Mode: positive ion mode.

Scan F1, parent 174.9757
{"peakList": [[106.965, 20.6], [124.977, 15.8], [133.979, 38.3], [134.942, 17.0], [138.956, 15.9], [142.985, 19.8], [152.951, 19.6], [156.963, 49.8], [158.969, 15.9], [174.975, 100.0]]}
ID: Likely inorganic or metal-containing ion. A better scan would help confirm this. tR 148 s.

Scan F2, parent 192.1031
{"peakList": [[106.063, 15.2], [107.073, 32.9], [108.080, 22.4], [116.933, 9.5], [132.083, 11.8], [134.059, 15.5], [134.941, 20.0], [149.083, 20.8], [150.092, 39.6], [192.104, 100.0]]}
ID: Best ion formula, uncertain: C11H14NO2+. tR 195 s.
Assigned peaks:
- 192.104: C11H14NO2+ (precursor)
- 150.092: C9H12NO+ (C2H2O lost)
- 134.059: C8H8NO+ (C3H6O lost)
- 132.083: C9H10N+ (C2H4O2 lost)
- 108.080: C7H10N+ (C4H4O2 lost)

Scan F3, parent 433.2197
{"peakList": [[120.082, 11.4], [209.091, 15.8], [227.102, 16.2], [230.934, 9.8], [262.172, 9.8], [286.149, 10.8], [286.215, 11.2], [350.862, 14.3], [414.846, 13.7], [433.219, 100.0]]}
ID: Composition C20H29N6O5+; not identified further. A better scan would help confirm this. tR 196 s.

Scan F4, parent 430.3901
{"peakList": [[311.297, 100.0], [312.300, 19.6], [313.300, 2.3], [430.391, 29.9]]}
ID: [M]+ of C25H52NO4; a weak lead is bis(2-hydroxyethyl)-methyl-(2-octadecanoyloxyethyl)azanium, CCCCCCCCCCCCCCCCCC(=O)OCC[N+](C)(CCO)CCO or something close to it. tR 506 s.
Chance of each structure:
- bis(2-hydroxyethyl)-methyl-(2-octadecanoyloxyethyl)azanium, CCCCCCCCCCCCCCCCCC(=O)OCC[N+](C)(CCO)CCO as [M]+ 62%
- 2-(2-prop-2-enoxyethoxy)ethyl octadecanoate, C=CCOCCOCCOC(=O)CCCCCCCCCCCCCCCCC as [M+NH4]+ 4%
- 2-[2-[2-(methylamino)ethoxy]ethoxy]ethyl octadecanoate, CCCCCCCCCCCCCCCCCC(=O)OCCOCCOCCNC as [M+H]+ 3%
- none of these 31%
Assigned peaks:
- 430.391: C25H52NO4+ (precursor)
- 311.297: C20H39O2+ (C5H13NO2 lost)

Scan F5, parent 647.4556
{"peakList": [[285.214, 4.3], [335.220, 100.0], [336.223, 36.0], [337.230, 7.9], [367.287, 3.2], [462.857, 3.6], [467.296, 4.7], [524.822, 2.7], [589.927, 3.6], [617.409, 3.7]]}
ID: Best ion formula, uncertain: C36H64NaO8+. tR 578 s.

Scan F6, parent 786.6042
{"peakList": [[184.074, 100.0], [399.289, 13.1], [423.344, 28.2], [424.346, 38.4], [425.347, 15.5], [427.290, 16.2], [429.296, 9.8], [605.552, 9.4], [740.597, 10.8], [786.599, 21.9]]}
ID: Best ion formula, uncertain: C44H85NO8P+. Likely class: Glycerophospholipids. tR 611 s.
Assigned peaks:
- 786.599: C44H85NO8P+ (precursor)
- 740.597: C43H83NO6P+ (CH2O2 lost)
- 605.552: C39H73O4+ (C5H12NO4P lost)
- 424.346: C25H46NO4+

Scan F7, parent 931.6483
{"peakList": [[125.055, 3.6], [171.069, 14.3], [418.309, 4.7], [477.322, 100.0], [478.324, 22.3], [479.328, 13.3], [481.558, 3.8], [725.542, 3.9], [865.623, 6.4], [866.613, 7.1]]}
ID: Best ion formula, uncertain: C52H92NaO12+. tR 655 s.

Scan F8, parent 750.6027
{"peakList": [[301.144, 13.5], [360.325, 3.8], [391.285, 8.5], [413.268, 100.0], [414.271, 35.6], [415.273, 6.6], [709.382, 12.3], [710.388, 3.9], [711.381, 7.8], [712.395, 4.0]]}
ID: Formula candidates: C41H85NO8P+ (78% of fragment height). tR 664 s.

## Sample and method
Instrument: maXis
Method: C18 reversed-phase UPLC, maXis Q-TOF, positive ESI
Time: month 3 (visit 3)
Clinical group: chronic periodontitis
Study: Periodontitis
